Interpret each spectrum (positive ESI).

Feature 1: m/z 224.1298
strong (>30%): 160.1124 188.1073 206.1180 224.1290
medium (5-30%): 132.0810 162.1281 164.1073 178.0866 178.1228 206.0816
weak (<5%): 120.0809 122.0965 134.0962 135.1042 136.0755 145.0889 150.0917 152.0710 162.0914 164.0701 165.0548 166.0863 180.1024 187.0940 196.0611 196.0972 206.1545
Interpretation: By mass alone: 164.1073 C10H14NO+, 162.1281 C11H16N+, 160.1124 C11H14N+. Eluted at 0.6 min.

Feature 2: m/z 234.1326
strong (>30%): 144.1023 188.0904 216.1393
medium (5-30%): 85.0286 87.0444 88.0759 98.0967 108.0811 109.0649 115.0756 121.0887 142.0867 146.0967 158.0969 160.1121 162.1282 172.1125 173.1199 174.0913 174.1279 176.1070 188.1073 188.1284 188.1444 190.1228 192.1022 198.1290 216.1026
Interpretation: Precursor loses C2H6O to 188.0904. By mass alone: 172.1125 C12H14N+, 162.1282 C11H16N+, 144.1023 C7H14NO2+. Eluted at 0.6 min.

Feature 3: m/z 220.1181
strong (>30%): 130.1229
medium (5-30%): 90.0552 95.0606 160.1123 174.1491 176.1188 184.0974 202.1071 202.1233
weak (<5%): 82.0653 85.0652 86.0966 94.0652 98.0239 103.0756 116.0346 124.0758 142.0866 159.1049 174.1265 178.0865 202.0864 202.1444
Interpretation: Likely pantothenic acid, CC(C)(CO)C(O)C(=O)NCCC(=O)O or a close isomer (C9H17NO5, [M+H]+). Eluted at 0.6 min.
Structure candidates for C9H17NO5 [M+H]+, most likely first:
pantothenic acid, CC(C)(CO)C(O)C(=O)NCCC(=O)O, p=0.48
none of these, p=0.52

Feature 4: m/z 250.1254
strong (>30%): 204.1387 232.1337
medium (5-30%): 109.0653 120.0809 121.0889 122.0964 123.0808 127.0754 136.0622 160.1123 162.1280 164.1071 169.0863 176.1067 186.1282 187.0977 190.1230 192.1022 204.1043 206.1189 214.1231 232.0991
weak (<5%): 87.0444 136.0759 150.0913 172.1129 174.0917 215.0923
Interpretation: By mass alone: 164.1071 C10H14NO+, 162.1280 C11H16N+, 120.0809 C8H10N+. Eluted at 0.6 min.

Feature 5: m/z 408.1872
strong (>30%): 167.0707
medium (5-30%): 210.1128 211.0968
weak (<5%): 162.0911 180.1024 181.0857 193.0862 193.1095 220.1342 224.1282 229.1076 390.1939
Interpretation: [M+NH4]+ of C17H26O10; a weak lead is COc1cc(CC(O)CO)cc(OC)c1OC1OC(CO)C(O)C(O)C1O or something close to it. Eluted at 0.6 min.
Structure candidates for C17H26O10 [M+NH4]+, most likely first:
COc1cc(CC(O)CO)cc(OC)c1OC1OC(CO)C(O)C(O)C1O, p=0.51
Todatriol glucoside, COc1cc(CC(O)COC2OC(CO)C(O)C(O)C2O)cc(O)c1OC, p=0.10
COc1cc(CC(O)COC2OC(CO)C(O)C(O)C2O)cc(OC)c1O, p=0.06
none of these, p=0.33

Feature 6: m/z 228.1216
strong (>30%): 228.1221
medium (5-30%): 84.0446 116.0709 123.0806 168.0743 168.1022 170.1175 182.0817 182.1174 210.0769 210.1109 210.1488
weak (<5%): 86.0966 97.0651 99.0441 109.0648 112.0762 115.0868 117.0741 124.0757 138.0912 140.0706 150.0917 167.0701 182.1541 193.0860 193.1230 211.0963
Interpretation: Precursor loses H2O to 210.1109. By mass alone: 170.1175 C9H16NO2+, 116.0709 C5H10NO2+, 84.0446 C4H6NO+. Commonly read as 84.0446 (glutamate or glutamine fragment), though other structures fit. Eluted at 0.6 min.

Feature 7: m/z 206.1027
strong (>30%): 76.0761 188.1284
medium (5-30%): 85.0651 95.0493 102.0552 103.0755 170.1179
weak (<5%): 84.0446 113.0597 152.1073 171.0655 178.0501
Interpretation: Ion C8H16NO5+, likely [M+H]+ of C8H15NO5; structure open. Eluted at 0.6 min.

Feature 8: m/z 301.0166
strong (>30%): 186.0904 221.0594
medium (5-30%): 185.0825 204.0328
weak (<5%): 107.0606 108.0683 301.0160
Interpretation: Precursor loses SO3 to 221.0594. Candidate ion formulas, none certain: C10H10ClN4O3S+ 0.19. Eluted at 0.6 min.

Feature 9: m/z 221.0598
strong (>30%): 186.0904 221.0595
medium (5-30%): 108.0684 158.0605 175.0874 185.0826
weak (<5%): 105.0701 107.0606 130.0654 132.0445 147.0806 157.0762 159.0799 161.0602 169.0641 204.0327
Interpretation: Precursor loses HCl to 185.0826. Tentative composition C10H10ClN4+. Eluted at 0.6 min.
Structure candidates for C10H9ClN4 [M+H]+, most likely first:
4-N-(6-chloropyridazin-3-yl)benzene-1,4-diamine, Nc1ccc(Nc2ccc(Cl)nn2)cc1, p=0.15
none of these, p=0.85

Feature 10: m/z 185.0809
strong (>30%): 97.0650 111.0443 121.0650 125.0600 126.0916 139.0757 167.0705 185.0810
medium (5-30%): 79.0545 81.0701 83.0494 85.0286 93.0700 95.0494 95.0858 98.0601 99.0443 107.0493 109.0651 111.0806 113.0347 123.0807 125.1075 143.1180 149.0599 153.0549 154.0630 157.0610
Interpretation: Precursor loses H2O to 167.0705, CH2O2 to 139.0757, C2H4O2 to 125.0600, CH2O2 + H2O to 121.0650. Ion C9H13O4+, likely [M+H]+ of C9H12O4; structure open. Eluted at 0.6 min.

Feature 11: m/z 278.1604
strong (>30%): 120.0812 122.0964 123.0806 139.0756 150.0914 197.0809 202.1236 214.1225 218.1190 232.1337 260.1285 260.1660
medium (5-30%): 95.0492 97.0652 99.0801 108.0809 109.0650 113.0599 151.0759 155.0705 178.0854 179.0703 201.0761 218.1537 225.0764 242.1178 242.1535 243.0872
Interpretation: Tentative composition C12H24NO6+. This ion alone may not settle the call. Eluted at 0.7 min.

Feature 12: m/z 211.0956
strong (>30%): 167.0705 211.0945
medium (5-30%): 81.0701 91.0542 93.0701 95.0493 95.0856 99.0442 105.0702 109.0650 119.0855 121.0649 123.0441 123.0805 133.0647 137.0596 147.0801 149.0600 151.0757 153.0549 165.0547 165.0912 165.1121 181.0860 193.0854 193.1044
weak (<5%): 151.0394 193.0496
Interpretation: Precursor loses H2O to 193.0854, CH2O to 181.0860, CH2O2 to 165.0912, C2H6O to 165.0547. By mass alone: 151.0757 C9H11O2+, 121.0649 C8H9O+, 109.0650 C7H9O+. Eluted at 0.7 min.

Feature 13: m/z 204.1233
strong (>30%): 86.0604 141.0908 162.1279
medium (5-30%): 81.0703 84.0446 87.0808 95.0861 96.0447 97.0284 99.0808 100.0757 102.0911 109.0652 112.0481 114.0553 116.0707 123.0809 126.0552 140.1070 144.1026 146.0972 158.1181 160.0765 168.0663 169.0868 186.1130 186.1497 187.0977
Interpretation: Precursor loses H2O + NH3 to 169.0868, CH2O2 to 158.1181, C2H4O2 to 144.1026. The ion is C9H18NO4+. Eluted at 0.7 min.

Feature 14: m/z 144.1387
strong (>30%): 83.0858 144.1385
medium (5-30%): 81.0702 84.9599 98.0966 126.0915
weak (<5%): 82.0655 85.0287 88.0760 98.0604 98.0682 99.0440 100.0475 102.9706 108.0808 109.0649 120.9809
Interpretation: Precursor loses C2H6O to 98.0966. Ion C8H18NO+, likely [M+H]+ of C8H17NO; structure open. Eluted at 0.7 min.
Structure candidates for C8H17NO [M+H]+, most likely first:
2-(cyclohexylamino)ethanol, OCCNC1CCCCC1, p=0.10
2-(hex-2-enylamino)ethanol, CCCC=CCNCCO, p=0.03
none of these, p=0.87

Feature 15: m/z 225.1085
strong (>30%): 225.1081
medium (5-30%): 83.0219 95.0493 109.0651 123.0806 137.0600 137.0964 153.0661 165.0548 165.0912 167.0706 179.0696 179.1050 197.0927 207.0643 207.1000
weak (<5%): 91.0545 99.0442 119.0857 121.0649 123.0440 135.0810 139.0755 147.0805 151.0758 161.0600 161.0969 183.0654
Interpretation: By mass alone: 99.0442 C5H7O2+. Eluted at 0.7 min.

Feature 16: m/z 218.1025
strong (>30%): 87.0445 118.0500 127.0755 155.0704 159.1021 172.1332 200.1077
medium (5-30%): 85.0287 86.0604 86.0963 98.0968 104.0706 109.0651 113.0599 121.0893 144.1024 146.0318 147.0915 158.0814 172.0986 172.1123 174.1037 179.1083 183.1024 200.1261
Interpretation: Precursor loses C2H2O3 to 144.1024, C5H8O4 to 86.0604. Ion C9H16NO5+, likely [M+H]+ of C9H15NO5; structure open. Eluted at 0.7 min.

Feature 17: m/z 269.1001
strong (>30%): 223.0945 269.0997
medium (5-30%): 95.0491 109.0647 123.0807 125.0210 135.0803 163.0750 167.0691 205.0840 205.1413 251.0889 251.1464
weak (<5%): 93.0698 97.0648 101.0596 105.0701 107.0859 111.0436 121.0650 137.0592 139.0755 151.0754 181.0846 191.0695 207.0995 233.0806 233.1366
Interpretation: Precursor loses H2O to 251.0889, CH2O2 to 223.0945, CH2O2 + H2O to 205.0840. Ion C11H18NaO6+, likely [M+Na]+ of C11H18O6; structure open. Eluted at 0.7 min.

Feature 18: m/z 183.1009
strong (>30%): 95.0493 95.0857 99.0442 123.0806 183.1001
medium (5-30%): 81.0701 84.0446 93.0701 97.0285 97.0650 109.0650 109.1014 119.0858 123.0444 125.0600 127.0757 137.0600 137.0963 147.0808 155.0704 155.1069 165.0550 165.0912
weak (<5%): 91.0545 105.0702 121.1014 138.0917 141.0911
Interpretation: Precursor loses H2O to 165.0912, CH2O2 to 137.0963, C2H6O to 137.0600, CH2O2 + H2O to 119.0858. By mass alone: 99.0442 C5H7O2+, 95.0857 C7H11+, 95.0493 C6H7O+. Eluted at 0.8 min.

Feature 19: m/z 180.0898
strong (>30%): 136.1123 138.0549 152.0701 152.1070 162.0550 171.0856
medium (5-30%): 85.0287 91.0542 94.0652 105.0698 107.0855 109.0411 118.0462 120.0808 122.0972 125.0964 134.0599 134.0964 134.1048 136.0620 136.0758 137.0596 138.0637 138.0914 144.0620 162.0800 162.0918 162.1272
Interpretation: Precursor loses H2O to 162.0800. By mass alone: 138.0914 C8H12NO+, 138.0549 C7H8NO2+, 120.0808 C8H10N+. Commonly read as 120.0808 (phenylalanine immonium), though other structures fit. Eluted at 0.9 min.

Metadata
Organism listed for the study: Homo sapiens
Instrument: Q Exactive
Extract: ethanol
Setting: house
Material: surface swab
Data set: Homechem LCMS data
